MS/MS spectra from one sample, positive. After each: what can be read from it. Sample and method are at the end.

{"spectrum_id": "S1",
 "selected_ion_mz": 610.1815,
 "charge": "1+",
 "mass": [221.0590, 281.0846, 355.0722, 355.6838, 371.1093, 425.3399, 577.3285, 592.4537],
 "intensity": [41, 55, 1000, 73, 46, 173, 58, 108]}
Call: Reads as siloxane background ion. A better scan would help confirm this. Estimated probability 0.93. Retention 24.9 min.

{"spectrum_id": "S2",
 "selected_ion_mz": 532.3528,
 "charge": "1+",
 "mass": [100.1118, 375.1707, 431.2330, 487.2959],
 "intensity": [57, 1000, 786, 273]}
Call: Neutral losses: C2H7N to 487.2959. Fragments with one fitting formula: 100.1118 C6H14N+. Tentative formulas, best first: C31H51NO4P+ 0.22. Retention 25.2 min.

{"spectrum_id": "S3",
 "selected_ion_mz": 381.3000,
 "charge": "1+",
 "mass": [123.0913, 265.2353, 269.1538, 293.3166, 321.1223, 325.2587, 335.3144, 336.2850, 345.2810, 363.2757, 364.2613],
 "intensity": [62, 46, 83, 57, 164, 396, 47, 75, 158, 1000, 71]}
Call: Neutral losses: 2 H2O to 345.2810. Fragments with one fitting formula: 123.0913 C7H11N2+. Retention 26.0 min.

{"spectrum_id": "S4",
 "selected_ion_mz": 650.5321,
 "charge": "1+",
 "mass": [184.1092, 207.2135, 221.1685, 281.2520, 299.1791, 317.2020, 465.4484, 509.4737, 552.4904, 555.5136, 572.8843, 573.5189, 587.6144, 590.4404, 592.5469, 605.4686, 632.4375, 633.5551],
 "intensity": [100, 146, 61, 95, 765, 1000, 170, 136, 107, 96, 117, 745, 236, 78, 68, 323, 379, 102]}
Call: Tentative composition C39H72NO6+. A better scan would help confirm this. Retention 27.3 min.

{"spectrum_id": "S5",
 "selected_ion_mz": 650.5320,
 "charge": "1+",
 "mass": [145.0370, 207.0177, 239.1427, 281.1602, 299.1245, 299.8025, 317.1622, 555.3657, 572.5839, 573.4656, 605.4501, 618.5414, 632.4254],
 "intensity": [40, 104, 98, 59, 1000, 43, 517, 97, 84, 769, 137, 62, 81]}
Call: Tentative composition C39H72NO6+. A better scan would help confirm this. Some main peaks are unassigned, so the spectrum may be mixed. Retention 28.7 min.

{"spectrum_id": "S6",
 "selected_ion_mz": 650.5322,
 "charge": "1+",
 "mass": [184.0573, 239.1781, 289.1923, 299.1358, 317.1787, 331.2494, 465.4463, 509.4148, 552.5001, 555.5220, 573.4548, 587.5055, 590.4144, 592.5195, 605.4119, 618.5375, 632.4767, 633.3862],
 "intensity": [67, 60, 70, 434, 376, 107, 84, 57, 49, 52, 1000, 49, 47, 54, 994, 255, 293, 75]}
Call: Tentative composition C39H72NO6+. A better scan would help confirm this. Retention 30.2 min.

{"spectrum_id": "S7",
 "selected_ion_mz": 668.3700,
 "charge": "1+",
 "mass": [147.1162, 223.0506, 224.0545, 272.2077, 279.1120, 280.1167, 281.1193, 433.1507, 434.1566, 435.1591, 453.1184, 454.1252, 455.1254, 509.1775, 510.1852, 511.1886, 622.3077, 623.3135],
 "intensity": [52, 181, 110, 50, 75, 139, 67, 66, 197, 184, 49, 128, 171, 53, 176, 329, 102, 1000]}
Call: Neutral losses: C2H7N to 623.3135. Fragments with one fitting formula: 147.1162 C11H15+. Retention 30.4 min.

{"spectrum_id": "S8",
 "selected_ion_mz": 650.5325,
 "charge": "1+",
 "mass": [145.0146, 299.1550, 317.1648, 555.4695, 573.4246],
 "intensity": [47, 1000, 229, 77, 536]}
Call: Tentative composition C39H72NO6+. A better scan would help confirm this. Some main peaks are unassigned, so the spectrum may be mixed. Retention 31.8 min.

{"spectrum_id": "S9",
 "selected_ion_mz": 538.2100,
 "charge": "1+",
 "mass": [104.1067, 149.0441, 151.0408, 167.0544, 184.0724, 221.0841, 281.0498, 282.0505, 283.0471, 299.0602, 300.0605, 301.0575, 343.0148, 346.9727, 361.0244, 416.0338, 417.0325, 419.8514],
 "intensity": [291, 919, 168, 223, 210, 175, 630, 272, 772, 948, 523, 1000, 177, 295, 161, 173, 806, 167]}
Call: Fragments with one fitting formula: 104.1067 C5H14NO+. Often a marker: 104.1067 (choline); isomers are possible. Retention 32.6 min.

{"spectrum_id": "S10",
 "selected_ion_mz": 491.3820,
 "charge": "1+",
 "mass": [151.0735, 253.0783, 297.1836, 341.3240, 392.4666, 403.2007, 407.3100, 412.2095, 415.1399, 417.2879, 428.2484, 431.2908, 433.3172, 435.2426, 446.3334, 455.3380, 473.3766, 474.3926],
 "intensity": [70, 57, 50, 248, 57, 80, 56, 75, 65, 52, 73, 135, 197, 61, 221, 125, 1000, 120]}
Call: Tentative composition C29H51N2O4+. Retention 34.2 min.

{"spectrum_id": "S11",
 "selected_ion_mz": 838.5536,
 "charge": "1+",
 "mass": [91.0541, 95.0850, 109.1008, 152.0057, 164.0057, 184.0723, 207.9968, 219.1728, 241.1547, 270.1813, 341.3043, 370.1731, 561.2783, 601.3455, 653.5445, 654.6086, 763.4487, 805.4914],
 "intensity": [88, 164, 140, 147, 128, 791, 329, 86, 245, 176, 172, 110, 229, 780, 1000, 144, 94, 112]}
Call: Composition C46H81NO10P+; not identified further. Estimated probability 0.98. Retention 34.4 min.
Assigned peaks: 91.0541 C7H7+; 95.0850 C7H11+; 109.1008 C8H13+; 184.0723 C5H15NO4P+; 219.1728 C15H23O+; 241.1547 C10H26O4P+; 270.1813 C11H29NO4P+; 341.3043 C21H41O3+; 561.2783 C27H46O10P+; 601.3455 C31H54O9P+

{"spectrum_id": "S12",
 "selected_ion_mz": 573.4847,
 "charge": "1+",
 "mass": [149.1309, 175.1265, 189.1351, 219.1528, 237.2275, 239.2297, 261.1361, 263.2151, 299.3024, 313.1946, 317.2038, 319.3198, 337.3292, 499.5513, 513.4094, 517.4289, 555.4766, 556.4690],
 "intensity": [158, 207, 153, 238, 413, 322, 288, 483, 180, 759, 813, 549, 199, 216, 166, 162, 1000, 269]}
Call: Tentative composition C37H65O4+. Retention 34.5 min.

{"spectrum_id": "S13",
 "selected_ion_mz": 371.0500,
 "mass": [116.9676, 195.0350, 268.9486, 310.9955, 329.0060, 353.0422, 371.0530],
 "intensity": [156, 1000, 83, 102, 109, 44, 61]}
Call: Tentative formulas, best first: C15H16FN2O4S2+ 0.36. Retention 38.0 min.

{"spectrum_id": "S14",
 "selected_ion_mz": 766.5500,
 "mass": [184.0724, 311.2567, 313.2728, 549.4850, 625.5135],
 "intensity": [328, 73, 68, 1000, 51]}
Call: Tentative composition C40H81NO10P+. Estimated probability 0.54. Retention 38.4 min.
Assigned peaks: 184.0724 C5H15NO4P+; 311.2567 C19H35O3+; 313.2728 C19H37O3+; 549.4850 C35H65O4+; 625.5135 C34H74O7P+

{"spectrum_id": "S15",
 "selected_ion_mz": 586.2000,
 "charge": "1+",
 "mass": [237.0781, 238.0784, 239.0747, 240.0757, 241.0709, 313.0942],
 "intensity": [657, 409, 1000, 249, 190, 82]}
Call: Tentative formulas, best first: C28H32N3O11+ 0.16. Retention 41.2 min.

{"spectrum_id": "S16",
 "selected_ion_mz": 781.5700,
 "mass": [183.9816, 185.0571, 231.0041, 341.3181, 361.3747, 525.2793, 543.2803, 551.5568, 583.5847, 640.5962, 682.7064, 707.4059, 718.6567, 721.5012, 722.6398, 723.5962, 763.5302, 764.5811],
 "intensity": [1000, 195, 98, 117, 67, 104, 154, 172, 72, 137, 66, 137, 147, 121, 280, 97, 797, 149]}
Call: Tentative composition C40H82N2O10P+. A better scan would help confirm this. Retention 42.7 min.

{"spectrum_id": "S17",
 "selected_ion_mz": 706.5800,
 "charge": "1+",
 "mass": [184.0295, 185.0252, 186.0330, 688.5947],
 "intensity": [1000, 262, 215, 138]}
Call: Tentative formulas, best first: C38H81N3O6P+ 0.09. Retention 46.9 min.

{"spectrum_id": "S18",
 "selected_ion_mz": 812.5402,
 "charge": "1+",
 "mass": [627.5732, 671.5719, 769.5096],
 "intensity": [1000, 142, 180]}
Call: Composition C44H79NO10P+; not identified further. A better scan would help confirm this. Retention 49.8 min.

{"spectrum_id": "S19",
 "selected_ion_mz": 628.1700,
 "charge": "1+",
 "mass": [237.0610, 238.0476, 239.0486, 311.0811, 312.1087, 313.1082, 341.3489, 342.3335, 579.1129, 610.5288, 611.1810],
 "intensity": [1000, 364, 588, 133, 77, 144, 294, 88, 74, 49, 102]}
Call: Unknown. Retention 50.3 min.

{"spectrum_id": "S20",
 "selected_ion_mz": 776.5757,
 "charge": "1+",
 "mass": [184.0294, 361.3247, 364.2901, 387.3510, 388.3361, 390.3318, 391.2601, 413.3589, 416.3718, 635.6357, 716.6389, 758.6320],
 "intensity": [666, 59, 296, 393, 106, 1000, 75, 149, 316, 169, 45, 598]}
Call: Tentative composition C42H83NO9P+. Estimated probability 0.54. Retention 54.1 min.
Assigned peaks: 416.3718 C24H50NO4+

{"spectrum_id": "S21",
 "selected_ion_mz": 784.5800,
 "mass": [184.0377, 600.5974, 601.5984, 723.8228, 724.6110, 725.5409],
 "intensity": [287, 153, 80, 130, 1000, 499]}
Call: Composition C44H83NO8P+; not identified further. A better scan would help confirm this. Retention 54.8 min.

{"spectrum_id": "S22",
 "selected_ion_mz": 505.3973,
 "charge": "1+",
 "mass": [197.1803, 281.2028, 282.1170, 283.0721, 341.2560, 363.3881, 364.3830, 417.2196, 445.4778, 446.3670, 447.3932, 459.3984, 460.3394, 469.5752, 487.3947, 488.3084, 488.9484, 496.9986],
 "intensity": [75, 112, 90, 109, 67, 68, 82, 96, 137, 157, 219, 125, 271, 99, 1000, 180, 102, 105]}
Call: Tentative composition C30H53N2O4+. Retention 54.9 min.

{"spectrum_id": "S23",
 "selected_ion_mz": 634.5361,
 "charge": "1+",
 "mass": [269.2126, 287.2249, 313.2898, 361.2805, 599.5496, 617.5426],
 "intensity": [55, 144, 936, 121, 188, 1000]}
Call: Tentative composition C39H72NO5+. A better scan would help confirm this. Retention 56.2 min.

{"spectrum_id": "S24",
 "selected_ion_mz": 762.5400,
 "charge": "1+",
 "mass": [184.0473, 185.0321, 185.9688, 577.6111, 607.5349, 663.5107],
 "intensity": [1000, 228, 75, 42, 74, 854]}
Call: Tentative composition C44H77NO7P+. A better scan would help confirm this. Retention 56.3 min.

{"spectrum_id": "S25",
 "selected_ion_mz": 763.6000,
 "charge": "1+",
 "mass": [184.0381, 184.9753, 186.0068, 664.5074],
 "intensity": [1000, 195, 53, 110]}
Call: Tentatively the lipid PC 34:0 (C42H84NO8P, [M+H]+). What was isolated is the M+1 isotope of that ion. Estimated probability 0.64. Retention 57.5 min.

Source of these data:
Species: Mus musculus
Acquired on: LTQ Orbitrap Velos
Run details: material: lung; method: lipidomics LC-MS/MS positive mode, LTQ Orbitrap Velos; time: 4 days
Title: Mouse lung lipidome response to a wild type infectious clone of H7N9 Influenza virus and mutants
